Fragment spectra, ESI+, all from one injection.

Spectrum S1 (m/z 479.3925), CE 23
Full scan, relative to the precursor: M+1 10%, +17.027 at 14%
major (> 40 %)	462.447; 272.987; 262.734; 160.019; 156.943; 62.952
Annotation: Ion formula probably C29H52NO4+. What was isolated is the M+1 isotope of that ion. It comes off at 19.8 min.

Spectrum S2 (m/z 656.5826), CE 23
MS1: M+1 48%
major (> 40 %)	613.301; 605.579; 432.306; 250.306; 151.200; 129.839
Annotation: Ion formula C39H78NO6+; adduct and structure open. A better scan would help confirm this. Some main peaks are unassigned, so the spectrum may be mixed. It comes off at 19.8 min.

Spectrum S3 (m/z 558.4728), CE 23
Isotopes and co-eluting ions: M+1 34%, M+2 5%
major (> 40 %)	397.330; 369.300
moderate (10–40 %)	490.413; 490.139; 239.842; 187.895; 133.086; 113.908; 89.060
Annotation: Ion formula probably C32H64NO6+. It comes off at 19.9 min.
Peak assignments: 397.330 = C24H45O4+; 369.300 = C22H41O4+

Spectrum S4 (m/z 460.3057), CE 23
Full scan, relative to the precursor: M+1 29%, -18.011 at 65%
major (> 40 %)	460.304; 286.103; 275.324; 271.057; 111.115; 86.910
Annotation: Ion formula probably C27H42NO5+. Some main peaks are unassigned, so the spectrum may be mixed. It comes off at 19.9 min.

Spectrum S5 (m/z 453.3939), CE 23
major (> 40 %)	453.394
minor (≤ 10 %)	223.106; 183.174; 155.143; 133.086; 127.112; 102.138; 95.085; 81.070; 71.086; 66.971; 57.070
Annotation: Ion formula probably C28H53O4+. (p = 0.52) The spectrum may be mixed. It comes off at 19.9 min.
Peak assignments: 453.394 = C28H53O4+ precursor; 183.174 = C12H23O+; 155.143 = C10H19O+; 127.112 = C8H15O+; 95.085 = C7H11+; 81.070 = C6H9+; 71.086 = C5H11+; 57.070 = C4H9+

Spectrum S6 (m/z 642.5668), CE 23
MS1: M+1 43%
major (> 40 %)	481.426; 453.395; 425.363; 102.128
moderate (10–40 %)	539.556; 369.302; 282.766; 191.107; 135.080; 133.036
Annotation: Ion formula C38H76NO6+; adduct and structure open. (p = 1.00). It comes off at 19.9 min.
Peak assignments: 481.426 = C30H57O4+; 425.363 = C26H49O4+; 191.107 = C12H15O2+; 135.080 = C9H11O+

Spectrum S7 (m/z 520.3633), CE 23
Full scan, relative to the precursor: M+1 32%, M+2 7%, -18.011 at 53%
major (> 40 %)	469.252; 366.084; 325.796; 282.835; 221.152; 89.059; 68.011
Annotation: Ion formula probably C30H50NO6+. Some main peaks are unassigned, so the spectrum may be mixed. It comes off at 19.9 min.

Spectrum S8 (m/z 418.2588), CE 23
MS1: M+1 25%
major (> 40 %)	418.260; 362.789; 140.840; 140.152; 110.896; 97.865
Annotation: Ion formula probably C24H36NO5+. It comes off at 19.9 min.

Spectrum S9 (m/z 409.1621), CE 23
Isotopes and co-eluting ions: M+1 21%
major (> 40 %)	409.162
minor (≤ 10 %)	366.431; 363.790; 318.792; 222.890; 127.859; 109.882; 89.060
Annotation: Ion formula C22H26NaO6+; adduct and structure open. This ion alone may not settle the call. It comes off at 19.9 min.

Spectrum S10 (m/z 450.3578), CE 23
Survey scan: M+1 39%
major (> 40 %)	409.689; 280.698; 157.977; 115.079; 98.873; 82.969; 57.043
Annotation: Ion formula probably C27H48NO4+. Some main peaks are unassigned, so the spectrum may be mixed. It comes off at 19.9 min.

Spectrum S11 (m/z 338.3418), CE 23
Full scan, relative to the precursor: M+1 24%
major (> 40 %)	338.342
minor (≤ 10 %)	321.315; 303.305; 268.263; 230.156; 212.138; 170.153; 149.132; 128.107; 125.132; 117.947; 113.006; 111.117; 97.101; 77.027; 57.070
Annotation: Tentatively the lipid FA 22:1 amide (C22H43NO, [M+H]+). (p = 0.66). It comes off at 19.9 min.
Peak assignments: 338.342 = C22H44NO+ precursor; 321.315 = C22H41O+ loss of NH3; 303.305 = C22H39+ loss of H2O + NH3; 268.263 = C17H34NO+ loss of C5H10; 170.153 = C10H20NO+; 149.132 = C11H17+; 128.107 = C7H14NO+; 125.132 = C9H17+; 111.117 = C8H15+; 97.101 = C7H13+; 57.070 = C4H9+

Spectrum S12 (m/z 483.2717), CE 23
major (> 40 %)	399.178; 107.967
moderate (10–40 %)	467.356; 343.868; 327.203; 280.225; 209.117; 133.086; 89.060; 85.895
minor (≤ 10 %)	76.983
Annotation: No formula scored well. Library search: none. It comes off at 19.9 min.

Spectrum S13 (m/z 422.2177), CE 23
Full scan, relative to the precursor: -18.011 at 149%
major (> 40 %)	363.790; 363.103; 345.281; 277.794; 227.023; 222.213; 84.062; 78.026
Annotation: Ion formula probably C22H32NO7+. This ion alone may not settle the call. Some main peaks are unassigned, so the spectrum may be mixed. It comes off at 19.9 min.

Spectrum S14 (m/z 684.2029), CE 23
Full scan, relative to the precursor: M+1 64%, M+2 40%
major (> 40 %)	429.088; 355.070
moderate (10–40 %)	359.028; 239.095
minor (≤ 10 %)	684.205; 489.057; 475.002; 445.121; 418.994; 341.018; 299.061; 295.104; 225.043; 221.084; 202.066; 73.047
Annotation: Likely siloxane background ion. (p = 0.95). It comes off at 19.9 min.

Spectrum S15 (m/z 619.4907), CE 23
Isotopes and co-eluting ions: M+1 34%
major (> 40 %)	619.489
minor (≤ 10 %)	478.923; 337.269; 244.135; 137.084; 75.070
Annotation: Ion formula C36H68NaO6+; adduct and structure open. This ion alone may not settle the call. It comes off at 19.9 min.

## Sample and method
Source: Homo sapiens
Acquired on: Thermo Orbitrap Exploris 240
Strain: HFF-hTERT fibroblasts
Time: 48 hours post infection
Material: cultured fibroblast cells
Treatment: mock infection
Run details: infection status: Uninfected; chromatography: Reversed phase; Phenomenex Kinetex C18 (100 x 2.1mm,2.6um)
Data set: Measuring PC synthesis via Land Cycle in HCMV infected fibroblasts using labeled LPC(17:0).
